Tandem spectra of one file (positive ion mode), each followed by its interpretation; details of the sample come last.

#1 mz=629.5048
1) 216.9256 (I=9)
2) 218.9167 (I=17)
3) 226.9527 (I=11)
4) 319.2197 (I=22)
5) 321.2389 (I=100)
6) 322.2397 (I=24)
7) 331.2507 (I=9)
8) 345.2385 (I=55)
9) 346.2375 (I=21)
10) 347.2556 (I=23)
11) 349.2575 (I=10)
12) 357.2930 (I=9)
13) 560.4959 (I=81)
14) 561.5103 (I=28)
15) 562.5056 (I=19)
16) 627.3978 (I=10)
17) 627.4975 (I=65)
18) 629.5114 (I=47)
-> Tentative composition C38H70NaO5+. This scan alone may not settle the call. Eluted at 9.5 min.

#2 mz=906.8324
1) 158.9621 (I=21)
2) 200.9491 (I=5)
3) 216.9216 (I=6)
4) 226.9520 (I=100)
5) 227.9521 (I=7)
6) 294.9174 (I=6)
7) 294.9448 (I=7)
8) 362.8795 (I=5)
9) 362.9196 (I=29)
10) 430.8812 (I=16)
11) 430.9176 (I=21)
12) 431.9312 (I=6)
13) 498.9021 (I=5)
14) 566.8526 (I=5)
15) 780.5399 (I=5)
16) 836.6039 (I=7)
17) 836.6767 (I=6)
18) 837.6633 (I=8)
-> Probably not a sample metabolite as such: salt cluster ion, C13H13O26Na14+. This scan alone may not settle the call. Confidence 0.73. Eluted at 10.6 min.

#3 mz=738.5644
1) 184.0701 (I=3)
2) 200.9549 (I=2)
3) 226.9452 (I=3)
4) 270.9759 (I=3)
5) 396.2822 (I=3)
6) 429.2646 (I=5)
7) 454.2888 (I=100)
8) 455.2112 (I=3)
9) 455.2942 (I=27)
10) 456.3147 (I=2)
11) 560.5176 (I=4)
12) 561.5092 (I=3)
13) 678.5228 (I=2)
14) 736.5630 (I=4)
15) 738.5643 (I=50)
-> [M+Na]+ of C44H77NO6; a weak lead is CCCCCCCCCCCCCCCCCC(=O)OC1CCC2(C)C(CCC3C2CC(O)C2(C)C(C(C)CCC(=O)NCC(=O)O)CCC32)C1 or something close to it. Confidence 0.51. Eluted at 9.5 min.
Candidates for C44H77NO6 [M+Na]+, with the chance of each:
  0.35 CCCCCCCCCCCCCCCCCC(=O)OC1CCC2(C)C(CCC3C2CC(O)C2(C)C(C(C)CCC(=O)NCC(=O)O)CCC32)C1
  0.06 CCCCCCCCCCCCCCCCCC(=O)OC1CCC2(C)C(C1)CC(O)C1C2CCC2(C)C(C(C)CCC(=O)NCC(=O)O)CCC12 (in silico)
  0.59 something else
Annotated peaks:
  429.2646 C26H37O5+
  454.2888 C26H41NNaO4+
  738.5643 precursor

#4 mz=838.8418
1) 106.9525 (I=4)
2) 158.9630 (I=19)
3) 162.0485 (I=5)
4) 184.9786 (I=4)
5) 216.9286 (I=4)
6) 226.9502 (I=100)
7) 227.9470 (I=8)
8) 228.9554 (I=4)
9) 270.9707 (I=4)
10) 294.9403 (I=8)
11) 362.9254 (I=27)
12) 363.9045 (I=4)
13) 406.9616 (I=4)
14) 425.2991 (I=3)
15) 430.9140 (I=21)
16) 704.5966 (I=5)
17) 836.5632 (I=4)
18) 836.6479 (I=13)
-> Probably not a sample metabolite as such: salt cluster ion, C12H8O20F6Na11+. Confidence 0.89. Eluted at 10.6 min.

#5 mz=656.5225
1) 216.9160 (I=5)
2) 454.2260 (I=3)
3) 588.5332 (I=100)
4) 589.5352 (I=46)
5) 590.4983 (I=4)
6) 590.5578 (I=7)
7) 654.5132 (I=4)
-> Reads as inorganic or metal-containing ion. Confidence 0.80. Eluted at 9.9 min.

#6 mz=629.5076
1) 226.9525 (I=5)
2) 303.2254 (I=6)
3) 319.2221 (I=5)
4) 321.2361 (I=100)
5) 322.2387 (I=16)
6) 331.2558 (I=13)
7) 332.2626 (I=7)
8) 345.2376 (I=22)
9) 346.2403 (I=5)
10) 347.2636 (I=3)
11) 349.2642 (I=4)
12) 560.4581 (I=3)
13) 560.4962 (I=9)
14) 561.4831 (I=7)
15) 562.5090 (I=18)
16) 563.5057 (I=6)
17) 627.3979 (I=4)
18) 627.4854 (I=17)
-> Tentative composition C38H70NaO5+. This scan alone may not settle the call. Confidence 0.66. Eluted at 9.6 min.
Annotated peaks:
  303.2254 C18H32NaO2+
  321.2361 C18H34NaO3+
  331.2558 C20H36NaO2+
  563.5057 C36H67O4+

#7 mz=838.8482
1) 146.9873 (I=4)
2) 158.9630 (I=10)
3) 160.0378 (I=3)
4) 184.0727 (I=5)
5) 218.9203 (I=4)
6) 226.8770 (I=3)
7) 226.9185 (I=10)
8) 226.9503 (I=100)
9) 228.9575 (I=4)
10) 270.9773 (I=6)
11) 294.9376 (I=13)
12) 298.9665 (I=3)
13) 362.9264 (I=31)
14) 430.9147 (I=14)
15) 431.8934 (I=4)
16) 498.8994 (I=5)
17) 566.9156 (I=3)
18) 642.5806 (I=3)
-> Probably not a sample metabolite as such: salt cluster ion, C12H8O20F6Na11+. Confidence 0.89. Eluted at 10.8 min.

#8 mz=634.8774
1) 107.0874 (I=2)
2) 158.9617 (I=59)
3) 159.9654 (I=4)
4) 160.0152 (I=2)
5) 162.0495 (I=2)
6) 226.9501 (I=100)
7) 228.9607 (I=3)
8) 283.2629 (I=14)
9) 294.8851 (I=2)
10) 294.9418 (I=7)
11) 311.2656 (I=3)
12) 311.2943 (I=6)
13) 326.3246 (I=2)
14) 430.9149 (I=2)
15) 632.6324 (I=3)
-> Reads as inorganic or metal-containing ion. Confidence 0.80. Eluted at 10.9 min.

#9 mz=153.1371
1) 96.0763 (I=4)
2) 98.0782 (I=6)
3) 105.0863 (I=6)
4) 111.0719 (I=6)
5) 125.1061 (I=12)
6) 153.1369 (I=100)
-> Tentative composition C9H17N2+. Eluted at 9.4 min.

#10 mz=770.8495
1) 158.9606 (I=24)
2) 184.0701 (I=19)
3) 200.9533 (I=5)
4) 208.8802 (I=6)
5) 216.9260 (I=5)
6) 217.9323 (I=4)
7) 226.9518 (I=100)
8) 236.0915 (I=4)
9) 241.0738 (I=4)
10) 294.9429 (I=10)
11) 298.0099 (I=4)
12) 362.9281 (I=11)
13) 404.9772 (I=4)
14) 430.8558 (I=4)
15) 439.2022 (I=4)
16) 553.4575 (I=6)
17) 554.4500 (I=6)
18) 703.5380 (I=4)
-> Probably not a sample metabolite as such: salt cluster ion, C11H7O18F6Na10+. Confidence 0.90. Eluted at 10.2 min.

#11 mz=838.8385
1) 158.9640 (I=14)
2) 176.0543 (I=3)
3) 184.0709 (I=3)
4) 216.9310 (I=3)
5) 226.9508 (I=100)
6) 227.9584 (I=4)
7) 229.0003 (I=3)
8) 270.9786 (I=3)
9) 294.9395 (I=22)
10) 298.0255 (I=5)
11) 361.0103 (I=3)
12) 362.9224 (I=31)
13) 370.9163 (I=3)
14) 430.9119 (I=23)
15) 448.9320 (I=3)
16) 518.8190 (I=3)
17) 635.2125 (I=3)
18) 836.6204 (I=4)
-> Probably not a sample metabolite as such: salt cluster ion, C12H8O20F6Na11+. Confidence 0.89. Eluted at 10.9 min.

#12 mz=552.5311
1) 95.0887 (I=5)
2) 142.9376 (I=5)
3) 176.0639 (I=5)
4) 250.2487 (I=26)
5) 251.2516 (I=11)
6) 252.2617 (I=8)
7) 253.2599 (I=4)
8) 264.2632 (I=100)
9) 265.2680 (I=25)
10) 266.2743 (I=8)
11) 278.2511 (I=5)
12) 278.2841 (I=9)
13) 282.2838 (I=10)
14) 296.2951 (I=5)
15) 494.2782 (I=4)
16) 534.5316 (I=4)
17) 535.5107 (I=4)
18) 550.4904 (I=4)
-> Tentative composition C35H70NO3+. This scan alone may not settle the call. Some main peaks are unassigned, so the spectrum may be mixed. Eluted at 9.7 min.

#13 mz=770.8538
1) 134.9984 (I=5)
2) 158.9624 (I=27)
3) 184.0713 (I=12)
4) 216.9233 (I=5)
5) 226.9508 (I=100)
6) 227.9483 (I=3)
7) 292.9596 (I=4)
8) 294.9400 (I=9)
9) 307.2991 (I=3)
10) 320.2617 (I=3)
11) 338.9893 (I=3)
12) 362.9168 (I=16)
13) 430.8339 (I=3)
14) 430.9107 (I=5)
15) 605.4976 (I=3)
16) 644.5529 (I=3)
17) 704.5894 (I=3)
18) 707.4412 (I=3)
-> Probably not a sample metabolite as such: salt cluster ion, C11H7O18F6Na10+. This scan alone may not settle the call. Confidence 0.86. Eluted at 10.5 min.

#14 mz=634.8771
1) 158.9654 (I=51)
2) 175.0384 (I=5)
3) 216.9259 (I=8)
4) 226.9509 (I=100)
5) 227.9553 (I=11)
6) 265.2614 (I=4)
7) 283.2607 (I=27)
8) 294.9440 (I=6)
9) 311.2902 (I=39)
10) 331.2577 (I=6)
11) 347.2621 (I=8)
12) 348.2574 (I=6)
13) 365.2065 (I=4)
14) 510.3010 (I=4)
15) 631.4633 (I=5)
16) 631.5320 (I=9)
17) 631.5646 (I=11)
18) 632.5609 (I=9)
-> Reads as inorganic or metal-containing ion. Confidence 0.80. Eluted at 10.3 min.

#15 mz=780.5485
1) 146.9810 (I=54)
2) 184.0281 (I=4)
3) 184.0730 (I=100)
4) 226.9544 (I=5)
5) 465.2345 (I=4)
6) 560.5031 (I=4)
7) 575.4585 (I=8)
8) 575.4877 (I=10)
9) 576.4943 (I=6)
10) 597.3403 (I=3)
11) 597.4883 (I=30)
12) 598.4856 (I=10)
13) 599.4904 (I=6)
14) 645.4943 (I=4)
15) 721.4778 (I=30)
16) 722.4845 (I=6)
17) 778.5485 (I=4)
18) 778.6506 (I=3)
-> Tentative composition C42H80NNaO8P+. Likely class: Glycerophospholipids. Confidence 0.62. Eluted at 9.4 min.
Annotated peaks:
  146.9810 C2H5NaO4P+
  465.2345 C23H39NaO6P+
  721.4778 C39H71NaO8P+

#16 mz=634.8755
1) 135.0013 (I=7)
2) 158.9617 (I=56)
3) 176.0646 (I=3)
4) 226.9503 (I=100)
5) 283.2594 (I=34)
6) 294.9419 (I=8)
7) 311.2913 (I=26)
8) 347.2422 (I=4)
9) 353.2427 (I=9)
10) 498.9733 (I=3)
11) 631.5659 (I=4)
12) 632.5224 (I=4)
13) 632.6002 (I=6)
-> Reads as inorganic or metal-containing ion. Confidence 0.80. Eluted at 10.4 min.

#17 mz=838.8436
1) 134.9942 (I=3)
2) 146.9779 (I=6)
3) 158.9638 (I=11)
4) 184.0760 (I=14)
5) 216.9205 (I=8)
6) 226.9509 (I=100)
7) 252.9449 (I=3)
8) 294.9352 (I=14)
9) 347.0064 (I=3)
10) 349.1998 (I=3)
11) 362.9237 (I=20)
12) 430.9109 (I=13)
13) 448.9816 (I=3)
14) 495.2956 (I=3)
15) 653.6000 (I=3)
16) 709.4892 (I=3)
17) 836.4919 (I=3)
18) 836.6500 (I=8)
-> Probably not a sample metabolite as such: salt cluster ion, C12H8O20F6Na11+. Confidence 0.89. Eluted at 10.6 min.

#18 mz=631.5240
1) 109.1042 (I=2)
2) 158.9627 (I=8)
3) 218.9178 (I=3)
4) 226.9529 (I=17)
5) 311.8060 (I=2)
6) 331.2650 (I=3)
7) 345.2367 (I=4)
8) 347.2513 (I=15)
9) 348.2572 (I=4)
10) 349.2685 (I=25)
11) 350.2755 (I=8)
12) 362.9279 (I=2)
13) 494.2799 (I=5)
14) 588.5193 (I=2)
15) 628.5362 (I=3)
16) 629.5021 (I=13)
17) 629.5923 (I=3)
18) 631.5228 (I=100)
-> Reads as inorganic or metal-containing ion. This scan alone may not settle the call. Confidence 0.77. Eluted at 10.0 min.

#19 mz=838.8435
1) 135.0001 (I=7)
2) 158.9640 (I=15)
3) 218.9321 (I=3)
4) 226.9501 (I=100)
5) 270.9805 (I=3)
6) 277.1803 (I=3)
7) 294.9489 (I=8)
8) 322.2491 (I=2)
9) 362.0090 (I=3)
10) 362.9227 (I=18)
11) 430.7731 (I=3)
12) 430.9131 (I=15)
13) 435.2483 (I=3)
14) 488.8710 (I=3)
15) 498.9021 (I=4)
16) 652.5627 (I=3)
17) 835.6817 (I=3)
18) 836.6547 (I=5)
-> Probably not a sample metabolite as such: salt cluster ion, C12H8O20F6Na11+. Confidence 0.89. Eluted at 10.7 min.

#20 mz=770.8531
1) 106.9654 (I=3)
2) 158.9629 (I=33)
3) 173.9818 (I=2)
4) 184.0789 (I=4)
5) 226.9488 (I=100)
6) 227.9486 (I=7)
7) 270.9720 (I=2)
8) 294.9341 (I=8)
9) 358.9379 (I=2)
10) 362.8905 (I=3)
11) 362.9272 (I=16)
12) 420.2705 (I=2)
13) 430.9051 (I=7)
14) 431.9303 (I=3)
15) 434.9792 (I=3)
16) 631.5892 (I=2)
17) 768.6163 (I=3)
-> Probably not a sample metabolite as such: salt cluster ion, C11H7O18F6Na10+. This scan alone may not settle the call. Confidence 0.88. Eluted at 11.2 min.

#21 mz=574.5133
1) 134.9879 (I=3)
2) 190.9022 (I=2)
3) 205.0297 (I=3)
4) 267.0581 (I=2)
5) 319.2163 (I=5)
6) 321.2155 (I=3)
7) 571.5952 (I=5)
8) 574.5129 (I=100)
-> Composition C35H69NNaO3+; not identified further. Another ion of the same compound would help confirm this. Eluted at 9.6 min.

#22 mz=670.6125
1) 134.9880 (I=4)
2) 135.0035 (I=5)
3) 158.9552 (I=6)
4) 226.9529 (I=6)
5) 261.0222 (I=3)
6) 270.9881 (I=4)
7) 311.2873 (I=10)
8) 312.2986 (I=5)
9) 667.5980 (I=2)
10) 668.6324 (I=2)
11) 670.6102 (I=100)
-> Tentative composition C44H80NO3+. This scan alone may not settle the call. Eluted at 11.5 min.

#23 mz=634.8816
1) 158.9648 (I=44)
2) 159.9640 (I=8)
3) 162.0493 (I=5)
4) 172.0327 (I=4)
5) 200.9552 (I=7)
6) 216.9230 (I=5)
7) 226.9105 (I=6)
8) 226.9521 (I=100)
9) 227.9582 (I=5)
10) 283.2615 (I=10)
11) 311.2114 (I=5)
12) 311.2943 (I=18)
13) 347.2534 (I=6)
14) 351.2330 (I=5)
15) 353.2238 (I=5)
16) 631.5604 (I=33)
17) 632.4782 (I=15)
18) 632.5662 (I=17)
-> Reads as inorganic or metal-containing ion. Confidence 0.80. Eluted at 10.1 min.

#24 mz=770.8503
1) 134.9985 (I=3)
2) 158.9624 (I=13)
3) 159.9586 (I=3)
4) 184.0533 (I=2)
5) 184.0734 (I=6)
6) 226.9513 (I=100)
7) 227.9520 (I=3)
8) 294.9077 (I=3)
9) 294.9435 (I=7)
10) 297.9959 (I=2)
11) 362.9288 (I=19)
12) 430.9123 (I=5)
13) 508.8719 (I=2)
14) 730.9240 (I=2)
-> Probably not a sample metabolite as such: salt cluster ion, C11H7O18F6Na10+. Confidence 0.90. Eluted at 11.0 min.

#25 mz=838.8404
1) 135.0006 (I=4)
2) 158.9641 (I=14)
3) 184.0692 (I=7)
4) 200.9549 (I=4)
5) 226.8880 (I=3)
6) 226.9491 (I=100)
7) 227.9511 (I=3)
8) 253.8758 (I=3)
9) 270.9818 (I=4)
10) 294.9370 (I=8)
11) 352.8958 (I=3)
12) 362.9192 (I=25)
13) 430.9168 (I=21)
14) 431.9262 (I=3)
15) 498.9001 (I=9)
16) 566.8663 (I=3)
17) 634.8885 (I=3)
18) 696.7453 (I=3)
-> Probably not a sample metabolite as such: salt cluster ion, C12H8O20F6Na11+. Confidence 0.89. Eluted at 11.4 min.

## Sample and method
Source given for the study: animalia
MS platform: maXis
Preparation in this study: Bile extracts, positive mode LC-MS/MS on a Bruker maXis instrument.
Material: bile
Method: positive mode LC-MS/MS, maXis
Dataset: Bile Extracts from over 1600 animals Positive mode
